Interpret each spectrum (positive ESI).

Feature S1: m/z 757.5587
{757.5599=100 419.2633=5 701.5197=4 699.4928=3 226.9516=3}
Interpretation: Tentative composition C44H78NaO8+. Another ion of the same compound would help confirm this. RT 10.5 min.

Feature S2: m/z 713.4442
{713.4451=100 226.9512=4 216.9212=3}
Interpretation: The ion is C36H66NaO12+. Another ion of the same compound would help confirm this. RT 10.6 min.

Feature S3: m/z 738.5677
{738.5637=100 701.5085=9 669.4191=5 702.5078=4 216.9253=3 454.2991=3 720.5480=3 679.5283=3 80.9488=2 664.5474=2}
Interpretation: Tentative composition C44H77NNaO6+. Another ion of the same compound would help confirm this. RT 10.8 min.

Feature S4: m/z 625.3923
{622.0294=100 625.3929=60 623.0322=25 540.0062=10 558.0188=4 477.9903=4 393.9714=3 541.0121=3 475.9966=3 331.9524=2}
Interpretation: The ion is C32H58NaO10+. Another ion of the same compound would help confirm this. Some main peaks are unassigned, so the spectrum may be mixed. RT 10.9 min.

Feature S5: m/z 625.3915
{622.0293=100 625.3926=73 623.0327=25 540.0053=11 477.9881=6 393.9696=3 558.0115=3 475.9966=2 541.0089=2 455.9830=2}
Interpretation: The ion is C32H58NaO10+. Another ion of the same compound would help confirm this. Some main peaks are unassigned, so the spectrum may be mixed. RT 10.9 min.

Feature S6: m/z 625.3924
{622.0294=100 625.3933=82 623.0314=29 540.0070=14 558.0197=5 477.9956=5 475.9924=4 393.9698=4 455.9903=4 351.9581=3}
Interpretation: The ion is C32H58NaO10+. Another ion of the same compound would help confirm this. Some main peaks are unassigned, so the spectrum may be mixed. RT 11.0 min.

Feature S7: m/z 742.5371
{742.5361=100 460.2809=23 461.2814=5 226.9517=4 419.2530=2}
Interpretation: Tentative composition C39H78NNaO8P+. A better scan would help confirm this. Confidence 0.73. RT 11.0 min.
Assigned peaks: 419.2530 C19H41NaO6P+ | 460.2809 C21H44NNaO6P+ | 742.5361 C39H78NNaO8P+ (precursor)

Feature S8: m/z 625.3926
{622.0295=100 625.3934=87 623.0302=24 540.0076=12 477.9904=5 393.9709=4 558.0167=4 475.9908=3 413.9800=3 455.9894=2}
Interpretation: The ion is C32H58NaO10+. Another ion of the same compound would help confirm this. Some main peaks are unassigned, so the spectrum may be mixed. RT 11.0 min.

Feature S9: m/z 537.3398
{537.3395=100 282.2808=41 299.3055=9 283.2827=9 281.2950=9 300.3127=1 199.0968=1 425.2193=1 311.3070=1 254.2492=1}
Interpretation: Tentative composition C28H50NaO8+. Another ion of the same compound would help confirm this. RT 11.4 min.

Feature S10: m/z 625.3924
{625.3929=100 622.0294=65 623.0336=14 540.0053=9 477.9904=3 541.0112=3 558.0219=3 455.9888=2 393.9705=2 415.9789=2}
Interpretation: The ion is C32H58NaO10+. Another ion of the same compound would help confirm this. RT 11.5 min.

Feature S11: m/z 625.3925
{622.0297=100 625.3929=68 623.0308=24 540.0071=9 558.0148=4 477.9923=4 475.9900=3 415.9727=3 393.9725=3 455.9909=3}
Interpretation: Tentative composition C32H58NaO10+. Another ion of the same compound would help confirm this. Some main peaks are unassigned, so the spectrum may be mixed. RT 12.0 min.

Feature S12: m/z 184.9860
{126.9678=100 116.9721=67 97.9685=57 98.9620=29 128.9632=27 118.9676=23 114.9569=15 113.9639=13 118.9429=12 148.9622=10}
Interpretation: Likely inorganic or metal-containing ion. Confidence 0.80. RT 12.2 min.

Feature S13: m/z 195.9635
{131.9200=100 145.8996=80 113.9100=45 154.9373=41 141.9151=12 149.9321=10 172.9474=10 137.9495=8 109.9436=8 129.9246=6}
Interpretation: Likely inorganic or metal-containing ion. Confidence 0.80. RT 12.3 min.

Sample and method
Organism or sample type: Homo sapiens
MS platform: maXis
Preparation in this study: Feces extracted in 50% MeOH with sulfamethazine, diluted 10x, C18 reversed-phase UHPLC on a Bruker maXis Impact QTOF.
Method: C18 RP-UHPLC, Bruker maXis Impact
Extract: 50% methanol
Clinical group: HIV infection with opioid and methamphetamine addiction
Treatment: with buffer
Material: feces
Project: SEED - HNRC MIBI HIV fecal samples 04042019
Keywords: CMI, SEED, HIV, fecal, Human
